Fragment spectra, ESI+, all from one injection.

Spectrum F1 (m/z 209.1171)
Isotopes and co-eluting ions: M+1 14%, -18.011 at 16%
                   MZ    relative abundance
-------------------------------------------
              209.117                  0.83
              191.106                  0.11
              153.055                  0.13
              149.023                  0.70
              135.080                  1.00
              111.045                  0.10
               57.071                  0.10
Ion C12H17O3+, likely [M+H]+ of C12H16O3; structure open. RT 24 s. Collision energy 30.
Peak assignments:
  57.071 = C4H9+ (C8H8O3 lost)
  111.045 = C6H7O2+ (C6H10O lost)
  135.080 = C9H11O+ (C3H6O2 lost)
  153.055 = C8H9O3+ (C4H8 lost)
  209.117 = C12H17O3+ (precursor)

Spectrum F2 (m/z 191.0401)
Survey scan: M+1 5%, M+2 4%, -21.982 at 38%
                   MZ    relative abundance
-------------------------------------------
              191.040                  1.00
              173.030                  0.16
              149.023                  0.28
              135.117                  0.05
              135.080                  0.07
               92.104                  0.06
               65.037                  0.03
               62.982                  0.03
Mass differences fit H2O to 173.030. RT 25 s. Collision energy 30.

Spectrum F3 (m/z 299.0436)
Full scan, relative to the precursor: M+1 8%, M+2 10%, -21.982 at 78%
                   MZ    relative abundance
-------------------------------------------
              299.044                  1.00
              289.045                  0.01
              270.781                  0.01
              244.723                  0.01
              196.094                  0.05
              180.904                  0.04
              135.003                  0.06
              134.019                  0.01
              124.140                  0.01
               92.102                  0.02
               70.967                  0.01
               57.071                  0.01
Ion formula probably C8H17KN2NaO4S+. This ion alone may not settle the call. RT 25 s. Collision energy 30.

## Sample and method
Source: Homo sapiens
Mass spectrometer: Thermo Q Exactive Orbitrap
Sample metadata: material: cultured CD34+-derived reticulocytes; extract: MeOH:MeCN:H2O (5:3:2); method: lipidomics, positive mode
Title: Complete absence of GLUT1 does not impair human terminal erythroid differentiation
